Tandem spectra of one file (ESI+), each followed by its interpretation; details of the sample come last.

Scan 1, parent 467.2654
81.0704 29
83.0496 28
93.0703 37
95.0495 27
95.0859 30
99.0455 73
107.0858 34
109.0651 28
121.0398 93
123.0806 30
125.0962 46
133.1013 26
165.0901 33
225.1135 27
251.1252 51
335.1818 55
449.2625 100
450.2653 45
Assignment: Low-mass fragments fit 133.1013 C10H13+, 109.0651 C7H9O+, 107.0858 C8H11+, 95.0859 C7H11+, 95.0495 C6H7O+, 93.0703 C7H9+, 83.0496 C5H7O+, 81.0704 C6H9+. Formula: undetermined. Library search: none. RT 232 s.

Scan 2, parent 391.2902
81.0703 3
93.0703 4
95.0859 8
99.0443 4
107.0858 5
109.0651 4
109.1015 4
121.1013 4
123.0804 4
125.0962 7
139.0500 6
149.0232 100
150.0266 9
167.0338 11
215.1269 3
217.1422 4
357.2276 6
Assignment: Low-mass fragments fit 139.0500 C6H7N2O2+, 95.0859 C7H11+. Formula: undetermined. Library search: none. RT 232 s.

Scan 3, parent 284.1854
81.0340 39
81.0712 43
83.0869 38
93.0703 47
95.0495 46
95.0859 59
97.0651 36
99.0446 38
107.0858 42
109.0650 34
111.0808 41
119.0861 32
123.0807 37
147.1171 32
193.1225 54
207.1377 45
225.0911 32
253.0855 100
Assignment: Likely formula C15H22O4 ([M+NH4]+, ion C15H26NO4+). (p = 0.82). RT 233 s.
Assigned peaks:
- m/z 207.1377 C13H19O2+
- m/z 193.1225 C12H17O2+
- m/z 147.1171 C11H15+
- m/z 119.0861 C9H11+
- m/z 111.0808 C7H11O+
- m/z 109.0650 C7H9O+
- m/z 107.0858 C8H11+
- m/z 99.0446 C5H7O2+
- m/z 97.0651 C6H9O+
- m/z 95.0859 C7H11+
- m/z 95.0495 C6H7O+
- m/z 93.0703 C7H9+
- m/z 81.0340 C5H5O+

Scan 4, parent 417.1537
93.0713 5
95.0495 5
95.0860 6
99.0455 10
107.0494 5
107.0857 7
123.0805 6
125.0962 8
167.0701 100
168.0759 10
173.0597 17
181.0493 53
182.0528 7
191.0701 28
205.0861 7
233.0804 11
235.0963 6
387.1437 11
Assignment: Likely formula C22H24O8 ([M+H]+, ion C22H25O8+). (p = 0.79). RT 233 s.
Candidates, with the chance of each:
- COc1cc(C2OCC3C(c4cc(OC)c5c(c4)OCO5)OCC23)cc(OC)c1O as [M+H]+ (7%)
- COc1cc(C2OCC3C(c4cc(OC)c(O)c(OC)c4)OCC23)cc(C=O)c1O as [M+H]+ (4%)
- Ciwujiatone, COc1cc(C(=O)C2COC(c3cc(OC)c(O)c(OC)c3)C2CO)cc(OC)c1O as [M+H-H2O]+ (4%)
- 1-Acetoxypinoresinol, COc1cc(C2OCC3(OC(C)=O)C(c4ccc(O)c(OC)c4)OCC23)ccc1O as [M+H]+ (4%)
- something else (81%)
Assigned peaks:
- m/z 387.1437 C21H23O7+
- m/z 235.0963 C13H15O4+
- m/z 233.0804 C13H13O4+
- m/z 205.0861 C12H13O3+
- m/z 191.0701 C11H11O3+
- m/z 181.0493 C9H9O4+
- m/z 173.0597 C11H9O2+
- m/z 167.0701 C9H11O3+
- m/z 107.0857 C8H11+
- m/z 107.0494 C7H7O+
- m/z 95.0860 C7H11+
- m/z 95.0495 C6H7O+

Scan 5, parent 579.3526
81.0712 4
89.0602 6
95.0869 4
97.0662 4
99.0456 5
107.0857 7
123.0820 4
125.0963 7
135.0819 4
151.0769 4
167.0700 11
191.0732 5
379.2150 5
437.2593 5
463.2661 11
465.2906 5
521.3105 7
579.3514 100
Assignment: Low-mass fragments fit 107.0857 C8H11+, 89.0602 C4H9O2+. Formula: undetermined. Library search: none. RT 233 s.

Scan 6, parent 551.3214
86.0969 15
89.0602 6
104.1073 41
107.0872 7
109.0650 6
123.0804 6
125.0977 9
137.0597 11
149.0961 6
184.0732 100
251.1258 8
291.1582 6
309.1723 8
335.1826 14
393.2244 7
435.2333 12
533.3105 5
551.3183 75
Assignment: Low-mass fragments fit 149.0961 C10H13O+, 109.0650 C7H9O+, 104.1073 C5H14NO+, 89.0602 C4H9O2+, 86.0969 C5H12N+. Formula: undetermined. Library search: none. RT 234 s.

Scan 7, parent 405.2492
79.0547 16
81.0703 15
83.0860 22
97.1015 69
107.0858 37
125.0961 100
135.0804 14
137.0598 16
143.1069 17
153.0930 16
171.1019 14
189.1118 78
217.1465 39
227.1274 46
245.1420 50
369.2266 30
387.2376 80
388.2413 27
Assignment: Best ion formula, uncertain: C20H37O8+. RT 235 s.
Assigned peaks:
- m/z 387.2376 C20H35O7+
- m/z 369.2266 C20H33O6+
- m/z 227.1274 C12H19O4+
- m/z 189.1118 C9H17O4+
- m/z 171.1019 C9H15O3+
- m/z 143.1069 C8H15O2+
- m/z 137.0598 C8H9O2+
- m/z 135.0804 C9H11O+
- m/z 107.0858 C8H11+
- m/z 97.1015 C7H13+
- m/z 83.0860 C6H11+
- m/z 81.0703 C6H9+
- m/z 79.0547 C6H7+

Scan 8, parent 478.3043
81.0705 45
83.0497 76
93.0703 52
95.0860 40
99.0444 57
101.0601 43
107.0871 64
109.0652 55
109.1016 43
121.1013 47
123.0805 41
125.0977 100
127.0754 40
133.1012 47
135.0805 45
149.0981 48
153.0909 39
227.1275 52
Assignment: Low-mass fragments fit 135.0805 C9H11O+, 133.1012 C10H13+, 127.0754 C7H11O2+, 121.1013 C9H13+, 109.1016 C8H13+, 109.0652 C7H9O+, 101.0601 C5H9O2+, 99.0444 C5H7O2+, 95.0860 C7H11+, 93.0703 C7H9+, 83.0497 C5H7O+, 81.0705 C6H9+. Formula: undetermined. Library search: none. RT 236 s.

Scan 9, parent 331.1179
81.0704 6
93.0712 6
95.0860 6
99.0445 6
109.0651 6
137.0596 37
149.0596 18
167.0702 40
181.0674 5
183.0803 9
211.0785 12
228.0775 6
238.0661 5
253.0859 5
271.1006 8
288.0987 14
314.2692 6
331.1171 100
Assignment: Likely formula C18H18O6 ([M+H]+, ion C18H19O6+). (p = 0.81). RT 236 s.
Assigned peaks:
- m/z 331.1171 C18H19O6+ precursor
- m/z 288.0987 C16H16O5+•
- m/z 253.0859 C16H13O3+
- m/z 228.0775 C14H12O3+•
- m/z 183.0803 C13H11O+
- m/z 167.0702 C9H11O3+
- m/z 149.0596 C9H9O2+
- m/z 137.0596 C8H9O2+
- m/z 109.0651 C7H9O+
- m/z 99.0445 C5H7O2+
- m/z 95.0860 C7H11+
- m/z 81.0704 C6H9+

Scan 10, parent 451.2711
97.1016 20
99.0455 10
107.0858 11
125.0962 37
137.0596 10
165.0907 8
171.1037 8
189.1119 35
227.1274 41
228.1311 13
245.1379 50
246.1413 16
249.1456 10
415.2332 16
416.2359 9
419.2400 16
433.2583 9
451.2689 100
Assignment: Best ion formula, uncertain: C21H40NO9+. RT 237 s.

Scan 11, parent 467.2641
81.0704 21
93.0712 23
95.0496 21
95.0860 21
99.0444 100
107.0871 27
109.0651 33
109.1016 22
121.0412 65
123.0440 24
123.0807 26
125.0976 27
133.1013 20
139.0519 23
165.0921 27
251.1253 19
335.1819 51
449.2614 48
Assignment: Low-mass fragments fit 133.1013 C10H13+, 123.0440 C7H7O2+, 109.1016 C8H13+, 109.0651 C7H9O+, 99.0444 C5H7O2+, 95.0860 C7H11+, 95.0496 C6H7O+, 81.0704 C6H9+. Formula: undetermined. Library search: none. RT 237 s.

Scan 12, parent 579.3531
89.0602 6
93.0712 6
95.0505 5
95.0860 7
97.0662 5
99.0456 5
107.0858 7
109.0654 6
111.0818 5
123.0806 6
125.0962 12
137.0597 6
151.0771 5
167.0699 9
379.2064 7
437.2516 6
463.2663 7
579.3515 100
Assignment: Low-mass fragments fit 109.0654 C7H9O+, 107.0858 C8H11+, 95.0860 C7H11+, 89.0602 C4H9O2+. Formula: undetermined. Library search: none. RT 239 s.

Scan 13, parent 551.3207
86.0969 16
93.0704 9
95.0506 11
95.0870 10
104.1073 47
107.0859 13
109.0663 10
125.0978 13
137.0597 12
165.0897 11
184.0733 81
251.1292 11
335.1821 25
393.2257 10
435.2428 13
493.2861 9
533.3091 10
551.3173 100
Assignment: Precursor loses H2O to 533.3091. Low-mass fragments fit 107.0859 C8H11+, 104.1073 C5H14NO+, 93.0704 C7H9+, 86.0969 C5H12N+. Formula: undetermined. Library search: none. RT 240 s.

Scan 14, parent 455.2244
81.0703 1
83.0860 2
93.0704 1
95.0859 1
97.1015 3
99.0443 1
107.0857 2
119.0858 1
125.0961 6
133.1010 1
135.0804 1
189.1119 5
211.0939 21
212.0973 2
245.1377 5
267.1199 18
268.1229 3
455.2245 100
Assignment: Best ion formula, uncertain: C21H36NaO9+. RT 240 s.
Assigned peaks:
- m/z 455.2245 C21H36NaO9+ precursor
- m/z 267.1199 C12H20NaO5+
- m/z 245.1377 C12H21O5+
- m/z 211.0939 C9H16NaO4+
- m/z 189.1119 C9H17O4+
- m/z 135.0804 C9H11O+
- m/z 133.1010 C10H13+
- m/z 119.0858 C9H11+
- m/z 107.0857 C8H11+
- m/z 99.0443 C5H7O2+
- m/z 97.1015 C7H13+
- m/z 95.0859 C7H11+
- m/z 93.0704 C7H9+
- m/z 83.0860 C6H11+
- m/z 81.0703 C6H9+

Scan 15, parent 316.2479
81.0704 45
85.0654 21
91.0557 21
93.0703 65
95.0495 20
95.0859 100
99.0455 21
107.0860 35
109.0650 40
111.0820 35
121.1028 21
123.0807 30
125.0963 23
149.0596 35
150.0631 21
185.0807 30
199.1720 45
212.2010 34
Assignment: Best ion formula, uncertain: C17H34NO4+. RT 241 s.

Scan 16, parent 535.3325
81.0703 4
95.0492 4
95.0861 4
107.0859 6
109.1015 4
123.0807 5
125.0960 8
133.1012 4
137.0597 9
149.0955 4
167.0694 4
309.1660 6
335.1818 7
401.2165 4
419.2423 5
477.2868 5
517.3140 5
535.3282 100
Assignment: Low-mass fragments fit 133.1012 C10H13+, 109.1015 C8H13+, 107.0859 C8H11+, 95.0861 C7H11+, 95.0492 C6H7O+, 81.0703 C6H9+. Formula: undetermined. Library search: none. RT 242 s.

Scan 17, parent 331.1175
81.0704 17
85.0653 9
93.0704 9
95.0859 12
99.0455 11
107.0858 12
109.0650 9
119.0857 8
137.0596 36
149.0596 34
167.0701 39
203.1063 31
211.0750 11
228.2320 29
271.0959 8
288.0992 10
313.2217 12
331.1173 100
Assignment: Likely formula C18H18O6 ([M+H]+, ion C18H19O6+). (p = 0.79). RT 242 s.
Assigned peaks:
- m/z 331.1173 C18H19O6+ precursor
- m/z 288.0992 C16H16O5+•
- m/z 271.0959 C16H15O4+
- m/z 211.0750 C14H11O2+
- m/z 203.1063 C13H15O2+
- m/z 167.0701 C9H11O3+
- m/z 149.0596 C9H9O2+
- m/z 137.0596 C8H9O2+
- m/z 119.0857 C9H11+
- m/z 109.0650 C7H9O+
- m/z 107.0858 C8H11+
- m/z 95.0859 C7H11+
- m/z 93.0704 C7H9+
- m/z 85.0653 C5H9O+
- m/z 81.0704 C6H9+

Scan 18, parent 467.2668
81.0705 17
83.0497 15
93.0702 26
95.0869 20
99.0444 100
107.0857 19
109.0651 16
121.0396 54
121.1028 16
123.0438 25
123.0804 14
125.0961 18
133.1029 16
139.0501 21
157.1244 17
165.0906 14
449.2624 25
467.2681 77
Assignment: Low-mass fragments fit 139.0501 C6H7N2O2+, 109.0651 C7H9O+, 107.0857 C8H11+, 99.0444 C5H7O2+, 93.0702 C7H9+, 83.0497 C5H7O+, 81.0705 C6H9+. Formula: undetermined. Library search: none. RT 243 s.

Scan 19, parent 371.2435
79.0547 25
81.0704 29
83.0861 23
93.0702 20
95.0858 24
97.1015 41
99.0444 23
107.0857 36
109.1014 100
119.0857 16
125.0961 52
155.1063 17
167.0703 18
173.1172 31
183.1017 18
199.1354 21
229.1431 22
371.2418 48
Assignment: Best ion formula, uncertain: C20H35O6+. This ion alone may not settle the call. (p = 0.72). RT 245 s.
Assigned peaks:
- m/z 371.2418 C20H35O6+ precursor
- m/z 229.1431 C12H21O4+
- m/z 183.1017 C10H15O3+
- m/z 173.1172 C9H17O3+
- m/z 167.0703 C9H11O3+
- m/z 155.1063 C9H15O2+
- m/z 119.0857 C9H11+
- m/z 109.1014 C8H13+
- m/z 107.0857 C8H11+
- m/z 99.0444 C5H7O2+
- m/z 97.1015 C7H13+
- m/z 95.0858 C7H11+
- m/z 93.0702 C7H9+
- m/z 83.0861 C6H11+
- m/z 81.0704 C6H9+
- m/z 79.0547 C6H7+

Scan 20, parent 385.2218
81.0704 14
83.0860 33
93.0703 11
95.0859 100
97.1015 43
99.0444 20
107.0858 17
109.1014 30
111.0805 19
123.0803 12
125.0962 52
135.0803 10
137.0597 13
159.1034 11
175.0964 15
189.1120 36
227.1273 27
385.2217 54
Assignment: Best ion formula, uncertain: C20H33O7+. This ion alone may not settle the call. (p = 0.77). RT 246 s.
Assigned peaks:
- m/z 385.2217 C20H33O7+ precursor
- m/z 227.1273 C12H19O4+
- m/z 189.1120 C9H17O4+
- m/z 175.0964 C8H15O4+
- m/z 137.0597 C8H9O2+
- m/z 135.0803 C9H11O+
- m/z 111.0805 C7H11O+
- m/z 109.1014 C8H13+
- m/z 107.0858 C8H11+
- m/z 99.0444 C5H7O2+
- m/z 97.1015 C7H13+
- m/z 95.0859 C7H11+
- m/z 93.0703 C7H9+
- m/z 83.0860 C6H11+
- m/z 81.0704 C6H9+

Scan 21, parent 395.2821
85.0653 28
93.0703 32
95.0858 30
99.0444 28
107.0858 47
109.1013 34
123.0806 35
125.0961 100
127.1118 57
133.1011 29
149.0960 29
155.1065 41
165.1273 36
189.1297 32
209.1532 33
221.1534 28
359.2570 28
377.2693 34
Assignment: Low-mass fragments fit 165.1273 C11H17O+, 155.1065 C9H15O2+, 149.0960 C10H13O+, 133.1011 C10H13+, 127.1118 C8H15O+, 109.1013 C8H13+, 107.0858 C8H11+, 99.0444 C5H7O2+, 95.0858 C7H11+, 93.0703 C7H9+, 85.0653 C5H9O+. Ranked ion formulas (unconfirmed): C20H43O5S+ (score 0.16, explains 82%); C22H40N2O2P+ (score 0.10, explains 86%). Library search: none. RT 247 s.

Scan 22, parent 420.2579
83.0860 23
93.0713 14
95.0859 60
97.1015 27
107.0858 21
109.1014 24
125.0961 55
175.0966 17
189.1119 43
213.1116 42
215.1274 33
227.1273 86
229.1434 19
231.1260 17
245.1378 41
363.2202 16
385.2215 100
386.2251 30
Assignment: Best ion formula, uncertain: C20H38NO8+. RT 248 s.
Assigned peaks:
- m/z 385.2215 C20H33O7+
- m/z 245.1378 C12H21O5+
- m/z 231.1260 C14H17NO2+•
- m/z 229.1434 C12H21O4+
- m/z 227.1273 C12H19O4+
- m/z 215.1274 C11H19O4+
- m/z 213.1116 C11H17O4+
- m/z 189.1119 C9H17O4+
- m/z 175.0966 C8H15O4+
- m/z 109.1014 C8H13+
- m/z 107.0858 C8H11+
- m/z 97.1015 C7H13+
- m/z 95.0859 C7H11+
- m/z 83.0860 C6H11+

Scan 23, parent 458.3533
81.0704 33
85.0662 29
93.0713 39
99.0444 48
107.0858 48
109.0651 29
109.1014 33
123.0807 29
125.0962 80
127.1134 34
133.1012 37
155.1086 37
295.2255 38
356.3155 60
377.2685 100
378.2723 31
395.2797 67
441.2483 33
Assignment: Low-mass fragments fit 133.1012 C10H13+, 109.1014 C8H13+, 109.0651 C7H9O+, 107.0858 C8H11+, 99.0444 C5H7O2+, 81.0704 C6H9+. Formula: undetermined. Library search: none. RT 248 s.

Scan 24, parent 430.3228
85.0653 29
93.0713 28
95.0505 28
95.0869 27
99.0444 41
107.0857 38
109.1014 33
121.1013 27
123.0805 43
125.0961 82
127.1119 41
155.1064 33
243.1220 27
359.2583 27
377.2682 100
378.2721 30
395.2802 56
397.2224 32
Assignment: Low-mass fragments fit 127.1119 C8H15O+, 121.1013 C9H13+, 109.1014 C8H13+, 107.0857 C8H11+, 99.0444 C5H7O2+, 85.0653 C5H9O+. Formula: undetermined. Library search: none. RT 248 s.

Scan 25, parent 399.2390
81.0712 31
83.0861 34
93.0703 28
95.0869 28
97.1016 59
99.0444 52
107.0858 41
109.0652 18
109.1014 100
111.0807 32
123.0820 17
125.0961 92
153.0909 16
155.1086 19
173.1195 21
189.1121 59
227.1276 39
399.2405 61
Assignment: Low-mass fragments fit 111.0807 C7H11O+, 109.1014 C8H13+, 109.0652 C7H9O+, 107.0858 C8H11+, 99.0444 C5H7O2+, 97.1016 C7H13+, 93.0703 C7H9+, 83.0861 C6H11+. Ranked ion formulas (unconfirmed): C21H35O7+ (score 0.11, explains 72%). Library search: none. RT 252 s.

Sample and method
Organism: Homo sapiens
Mass spectrometer: Q Exactive
Study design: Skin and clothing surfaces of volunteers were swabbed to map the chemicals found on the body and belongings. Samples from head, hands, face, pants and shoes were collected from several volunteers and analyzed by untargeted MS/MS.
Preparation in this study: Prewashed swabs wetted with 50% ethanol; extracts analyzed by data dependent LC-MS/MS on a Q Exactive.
Material: skin and surface swab
Extract: 50% ethanol swab
Project: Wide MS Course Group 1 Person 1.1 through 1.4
